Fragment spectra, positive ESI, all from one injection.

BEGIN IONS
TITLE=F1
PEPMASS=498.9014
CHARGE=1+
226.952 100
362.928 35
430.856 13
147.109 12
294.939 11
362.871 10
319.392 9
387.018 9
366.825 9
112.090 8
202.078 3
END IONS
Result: Reads as inorganic or metal-containing ion. RT 22.3 min.

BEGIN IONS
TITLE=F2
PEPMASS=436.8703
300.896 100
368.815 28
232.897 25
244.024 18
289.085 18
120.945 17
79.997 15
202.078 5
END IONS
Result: Reads as inorganic or metal-containing ion. RT 22.3 min.

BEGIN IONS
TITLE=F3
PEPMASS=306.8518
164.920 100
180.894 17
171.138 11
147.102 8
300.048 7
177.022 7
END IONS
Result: No annotation. RT 22.3 min.

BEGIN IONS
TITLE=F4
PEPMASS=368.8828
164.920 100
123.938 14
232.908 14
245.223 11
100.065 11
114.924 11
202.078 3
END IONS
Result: Reads as inorganic or metal-containing ion. RT 22.3 min.

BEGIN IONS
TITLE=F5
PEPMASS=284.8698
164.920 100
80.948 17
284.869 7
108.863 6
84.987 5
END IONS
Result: Reads as inorganic or metal-containing ion. RT 22.3 min.

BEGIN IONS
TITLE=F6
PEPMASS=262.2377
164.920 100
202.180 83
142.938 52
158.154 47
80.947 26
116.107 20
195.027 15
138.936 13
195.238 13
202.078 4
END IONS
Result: Ion formula probably C14H32NO3+. The call may need more than this one scan. Much of the strong signal is not assigned to this ion. RT 22.4 min.

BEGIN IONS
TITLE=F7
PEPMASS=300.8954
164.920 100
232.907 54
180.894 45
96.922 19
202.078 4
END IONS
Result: Reads as inorganic or metal-containing ion. RT 22.4 min.

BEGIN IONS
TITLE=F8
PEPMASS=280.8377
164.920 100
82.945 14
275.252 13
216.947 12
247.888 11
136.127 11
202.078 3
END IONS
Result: Reads as inorganic or metal-containing ion. RT 22.4 min.

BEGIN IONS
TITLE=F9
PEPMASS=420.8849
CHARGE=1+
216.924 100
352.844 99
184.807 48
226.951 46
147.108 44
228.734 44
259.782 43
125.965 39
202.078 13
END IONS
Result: Reads as inorganic or metal-containing ion. RT 22.4 min.

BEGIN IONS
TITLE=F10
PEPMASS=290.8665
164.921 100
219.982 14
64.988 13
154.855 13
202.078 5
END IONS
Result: Reads as inorganic or metal-containing ion. RT 22.6 min.

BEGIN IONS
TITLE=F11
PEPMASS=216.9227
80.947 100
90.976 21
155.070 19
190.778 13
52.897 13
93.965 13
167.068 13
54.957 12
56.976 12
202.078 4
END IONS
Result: Reads as inorganic or metal-containing ion. RT 22.8 min.

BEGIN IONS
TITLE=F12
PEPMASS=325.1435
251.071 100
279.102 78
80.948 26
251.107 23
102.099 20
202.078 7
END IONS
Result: Ion C20H21O4+, likely [M+H]+ of C20H20O4; structure open. RT 22.9 min.

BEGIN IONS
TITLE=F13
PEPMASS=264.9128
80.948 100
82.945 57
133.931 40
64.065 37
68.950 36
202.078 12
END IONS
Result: Reads as inorganic or metal-containing ion. RT 22.9 min.

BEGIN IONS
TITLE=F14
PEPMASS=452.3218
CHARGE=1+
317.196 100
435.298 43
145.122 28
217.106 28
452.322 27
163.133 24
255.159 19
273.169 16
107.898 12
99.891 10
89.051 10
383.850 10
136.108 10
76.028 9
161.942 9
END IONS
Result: Low-mass fragments fit 163.133 C8H19O3+, 145.122 C8H17O2+. RT 22.9 min.

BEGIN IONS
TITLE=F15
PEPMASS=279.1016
223.075 100 C15H11O2+ (loss of C3H4O)
195.080 89 C14H11O+ (loss of C4H4O2)
167.085 79 C13H11+
164.920 68
80.948 48
233.059 22 C16H9O2+ (loss of C2H6O)
240.125 21
85.903 16
89.867 16
125.866 15
202.078 5
END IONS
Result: Ion formula probably C18H15O3+. RT 22.9 min.

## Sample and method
Mass spectrometer: Orbitrap ID-X
Study design: Lipidomics of the yeast Komagataella phaffii by reverse-phase LC-MS/MS and MSn on an Orbitrap ID-X. The data set serves lipid annotation using MS3 fragmentation; no experimental groups are compared.
Method: reverse phase, positive mode, MS/MS without DDA, Orbitrap ID-X
Run type: pooled QC
Study: Komagataella phaffii lipids RP IDX
